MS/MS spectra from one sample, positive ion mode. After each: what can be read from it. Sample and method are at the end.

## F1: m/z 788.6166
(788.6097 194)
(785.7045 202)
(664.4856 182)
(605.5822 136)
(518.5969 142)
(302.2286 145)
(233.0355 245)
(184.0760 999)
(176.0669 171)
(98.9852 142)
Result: C44H87NO8P+; most likely C44H86NO8P as [M+H]+. No structure assigned. Elutes at 12.5 min.

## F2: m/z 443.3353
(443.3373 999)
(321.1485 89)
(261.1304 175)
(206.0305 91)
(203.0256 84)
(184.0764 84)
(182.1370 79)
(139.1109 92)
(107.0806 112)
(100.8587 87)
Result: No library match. No confident formula. Small ions: 107.0806 C3H11N2O2+. Elutes at 8.0 min.

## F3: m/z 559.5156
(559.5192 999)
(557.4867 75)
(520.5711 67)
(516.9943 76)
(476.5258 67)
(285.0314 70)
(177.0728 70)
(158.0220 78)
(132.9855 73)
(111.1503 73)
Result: Best ion formula, uncertain: C34H68N2NaO2+. This ion alone may not settle the call. Elutes at 11.1 min.

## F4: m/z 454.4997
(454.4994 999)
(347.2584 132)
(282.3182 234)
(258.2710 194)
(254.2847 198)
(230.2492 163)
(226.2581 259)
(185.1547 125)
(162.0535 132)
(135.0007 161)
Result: Best ion formula, uncertain: C30H64NO+. This scan alone may not settle the call. Elutes at 11.8 min.

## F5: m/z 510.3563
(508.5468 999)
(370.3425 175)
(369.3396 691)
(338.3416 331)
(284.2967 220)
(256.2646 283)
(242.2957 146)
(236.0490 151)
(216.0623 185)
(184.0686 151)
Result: Best ion formula, uncertain: C25H53NO7P+. Elutes at 8.1 min.

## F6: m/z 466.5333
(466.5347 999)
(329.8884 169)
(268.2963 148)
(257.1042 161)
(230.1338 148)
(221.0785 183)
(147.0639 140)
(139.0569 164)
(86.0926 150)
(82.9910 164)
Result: Best ion formula, uncertain: C32H68N+. This scan alone may not settle the call. Much of the strong signal is not assigned to this ion. Elutes at 9.3 min.

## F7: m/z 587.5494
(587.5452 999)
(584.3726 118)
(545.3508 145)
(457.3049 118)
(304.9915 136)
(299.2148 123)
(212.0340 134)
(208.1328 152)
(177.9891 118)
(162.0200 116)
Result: The ion is C36H72N2NaO2+. This ion alone may not settle the call. Elutes at 10.3 min.

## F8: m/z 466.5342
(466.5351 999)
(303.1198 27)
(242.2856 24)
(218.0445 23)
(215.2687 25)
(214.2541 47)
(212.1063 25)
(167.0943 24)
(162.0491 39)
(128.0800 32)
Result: Best ion formula, uncertain: C32H68N+. Elutes at 10.0 min.

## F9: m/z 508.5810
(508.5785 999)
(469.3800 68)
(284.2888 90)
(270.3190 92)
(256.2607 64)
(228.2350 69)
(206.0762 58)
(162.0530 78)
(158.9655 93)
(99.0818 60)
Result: Best ion formula, uncertain: C35H74N+. This scan alone may not settle the call. Elutes at 12.1 min.

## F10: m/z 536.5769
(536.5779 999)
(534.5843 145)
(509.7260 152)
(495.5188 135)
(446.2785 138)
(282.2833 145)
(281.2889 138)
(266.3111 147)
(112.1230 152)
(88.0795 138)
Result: Best ion formula, uncertain: C36H74NO+. This scan alone may not settle the call. Much of the strong signal is not assigned to this ion. Elutes at 9.2 min.

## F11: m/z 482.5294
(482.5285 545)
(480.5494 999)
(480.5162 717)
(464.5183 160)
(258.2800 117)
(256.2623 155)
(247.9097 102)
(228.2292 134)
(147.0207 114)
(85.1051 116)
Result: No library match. No confident formula. Neutral losses: H2O to 464.5183. Elutes at 11.8 min.

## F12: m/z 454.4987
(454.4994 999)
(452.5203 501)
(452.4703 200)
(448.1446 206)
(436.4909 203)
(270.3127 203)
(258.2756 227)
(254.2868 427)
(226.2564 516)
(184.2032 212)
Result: Best ion formula, uncertain: C30H64NO+. This scan alone may not settle the call. Much of the strong signal is not assigned to this ion. Elutes at 10.2 min.

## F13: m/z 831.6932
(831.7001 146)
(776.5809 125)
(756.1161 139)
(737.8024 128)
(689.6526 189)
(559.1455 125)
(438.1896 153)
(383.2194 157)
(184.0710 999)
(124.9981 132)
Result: Best ion formula, uncertain: C47H96N2O7P+. Elutes at 6.5 min.

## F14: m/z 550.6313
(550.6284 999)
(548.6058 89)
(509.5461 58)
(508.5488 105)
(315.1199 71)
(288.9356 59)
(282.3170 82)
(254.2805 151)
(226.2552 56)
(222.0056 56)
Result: Best ion formula, uncertain: C38H80N+. This scan alone may not settle the call. Elutes at 13.0 min.

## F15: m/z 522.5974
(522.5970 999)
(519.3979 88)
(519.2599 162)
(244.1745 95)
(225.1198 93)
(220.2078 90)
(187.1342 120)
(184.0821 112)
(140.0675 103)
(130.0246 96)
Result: Best ion formula, uncertain: C36H76N+. Elutes at 8.3 min.

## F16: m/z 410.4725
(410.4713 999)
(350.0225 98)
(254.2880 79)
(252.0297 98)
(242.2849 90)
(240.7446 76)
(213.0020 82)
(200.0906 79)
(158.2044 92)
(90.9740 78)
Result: Best ion formula, uncertain: C28H60N+. This scan alone may not settle the call. Elutes at 11.1 min.

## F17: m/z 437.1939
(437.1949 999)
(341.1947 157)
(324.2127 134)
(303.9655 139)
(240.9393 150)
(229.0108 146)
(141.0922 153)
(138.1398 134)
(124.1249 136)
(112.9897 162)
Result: Best ion formula, uncertain: C24H30NaO6+. This scan alone may not settle the call. Elutes at 6.0 min.

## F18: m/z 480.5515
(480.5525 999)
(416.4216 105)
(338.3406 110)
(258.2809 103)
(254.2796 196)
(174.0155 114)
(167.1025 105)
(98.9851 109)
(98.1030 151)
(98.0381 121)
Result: Best ion formula, uncertain: C33H70N+. This scan alone may not settle the call. Much of the strong signal is not assigned to this ion. Elutes at 9.7 min.

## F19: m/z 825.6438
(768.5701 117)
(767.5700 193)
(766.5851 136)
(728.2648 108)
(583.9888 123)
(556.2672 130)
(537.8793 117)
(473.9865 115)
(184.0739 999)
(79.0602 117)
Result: Best ion formula, uncertain: C47H90N2O7P+. Elutes at 8.0 min.
Assigned peaks: m/z 767.5700 C43H80N2O7P+ (C4H10 lost)

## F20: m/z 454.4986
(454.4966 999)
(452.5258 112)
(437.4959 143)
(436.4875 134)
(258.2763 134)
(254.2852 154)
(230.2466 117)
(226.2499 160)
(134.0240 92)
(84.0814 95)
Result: Best ion formula, uncertain: C30H64NO+. Elutes at 12.8 min.

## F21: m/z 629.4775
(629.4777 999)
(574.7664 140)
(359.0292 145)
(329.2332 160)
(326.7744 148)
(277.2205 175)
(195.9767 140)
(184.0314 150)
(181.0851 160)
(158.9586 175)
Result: Best ion formula, uncertain: C37H66NaO6+. This ion alone may not settle the call. Elutes at 11.2 min.

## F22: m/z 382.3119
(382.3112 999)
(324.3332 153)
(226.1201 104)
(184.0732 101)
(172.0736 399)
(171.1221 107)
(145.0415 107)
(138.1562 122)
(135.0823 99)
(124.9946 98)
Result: Best ion formula, uncertain: C26H40NO+. This scan alone may not settle the call. Elutes at 8.8 min.

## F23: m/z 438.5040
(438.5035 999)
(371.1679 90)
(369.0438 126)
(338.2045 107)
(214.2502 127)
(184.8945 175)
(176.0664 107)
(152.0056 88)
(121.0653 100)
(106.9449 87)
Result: Best ion formula, uncertain: C30H64N+. This scan alone may not settle the call. Elutes at 12.2 min.

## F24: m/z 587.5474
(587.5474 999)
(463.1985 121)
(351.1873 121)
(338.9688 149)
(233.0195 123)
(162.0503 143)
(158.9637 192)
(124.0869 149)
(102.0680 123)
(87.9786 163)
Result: The ion is C36H72N2NaO2+. This ion alone may not settle the call. Much of the strong signal is not assigned to this ion. Elutes at 11.6 min.

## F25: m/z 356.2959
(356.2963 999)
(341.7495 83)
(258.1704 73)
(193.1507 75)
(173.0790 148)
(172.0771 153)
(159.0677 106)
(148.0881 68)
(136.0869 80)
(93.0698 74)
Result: Best ion formula, uncertain: C24H38NO+. This scan alone may not settle the call. Elutes at 8.8 min.

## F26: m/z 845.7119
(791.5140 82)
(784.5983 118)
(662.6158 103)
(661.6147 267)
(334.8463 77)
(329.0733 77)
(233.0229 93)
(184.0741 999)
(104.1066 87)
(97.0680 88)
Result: Probably PC O-40:2, C48H94NO7P, as [M+NH4]+. Elutes at 8.1 min.
Assigned peaks: m/z 104.1066 C5H14NO+; m/z 661.6147 C43H81O4+ (C5H17N2O3P lost)

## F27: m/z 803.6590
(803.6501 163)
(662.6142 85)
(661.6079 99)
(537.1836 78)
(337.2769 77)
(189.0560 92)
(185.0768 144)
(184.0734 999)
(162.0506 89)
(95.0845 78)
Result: Best ion formula, uncertain: C45H92N2O7P+. This scan alone may not settle the call. Elutes at 7.4 min.
Assigned peaks: m/z 95.0845 C7H11+; m/z 184.0734 C5H15NO4P+; m/z 662.6142 C39H85NO4P+ (C6H7NO3 lost)

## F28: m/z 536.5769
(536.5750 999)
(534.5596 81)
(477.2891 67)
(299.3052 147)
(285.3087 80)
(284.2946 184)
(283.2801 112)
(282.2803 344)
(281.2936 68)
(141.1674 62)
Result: Best ion formula, uncertain: C36H74NO+. Elutes at 10.5 min.

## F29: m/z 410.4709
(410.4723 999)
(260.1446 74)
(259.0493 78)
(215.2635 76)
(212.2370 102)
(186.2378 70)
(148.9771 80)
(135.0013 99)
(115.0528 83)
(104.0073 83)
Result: Best ion formula, uncertain: C28H60N+. This scan alone may not settle the call. Elutes at 10.6 min.

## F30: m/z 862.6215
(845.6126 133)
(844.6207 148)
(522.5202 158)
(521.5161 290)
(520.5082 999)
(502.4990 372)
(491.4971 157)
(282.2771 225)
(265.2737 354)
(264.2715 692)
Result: Probably Hex2Cer 34:1;O2, C46H87NO13, as [M+H]+. Elutes at 10.4 min.
Assigned peaks: m/z 282.2771 C18H36NO+; m/z 502.4990 C34H64NO+; m/z 520.5082 C34H66NO2+; m/z 522.5202 C34H68NO2+

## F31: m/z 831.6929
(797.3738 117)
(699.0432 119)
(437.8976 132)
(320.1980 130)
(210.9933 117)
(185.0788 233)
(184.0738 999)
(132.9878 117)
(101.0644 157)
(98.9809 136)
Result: Best ion formula, uncertain: C47H96N2O7P+. This scan alone may not settle the call. Elutes at 6.6 min.

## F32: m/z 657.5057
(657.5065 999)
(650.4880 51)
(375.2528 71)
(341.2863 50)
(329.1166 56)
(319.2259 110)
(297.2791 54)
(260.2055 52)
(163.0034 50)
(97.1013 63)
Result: Best ion formula, uncertain: C39H70NaO6+. This ion alone may not settle the call. Elutes at 11.8 min.

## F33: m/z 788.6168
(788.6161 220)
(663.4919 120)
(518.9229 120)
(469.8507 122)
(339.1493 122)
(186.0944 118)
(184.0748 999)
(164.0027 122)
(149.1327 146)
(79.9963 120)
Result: Probably PC 36:1, C44H86NO8P, as [M+H]+. Elutes at 12.3 min.
Assigned peaks: m/z 149.1327 C11H17+; m/z 184.0748 C12H10NO+; m/z 663.4919 C36H72O8P+ (C8H15N lost); m/z 788.6161 C44H87NO8P+ precursor

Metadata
Source given for the study: Homo sapiens
Instrument: maXis
Preparation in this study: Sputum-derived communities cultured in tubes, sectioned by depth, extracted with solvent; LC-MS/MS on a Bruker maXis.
Treatment: untreated
Material: sputum culture section
Data set: 3D WinCF Tubes
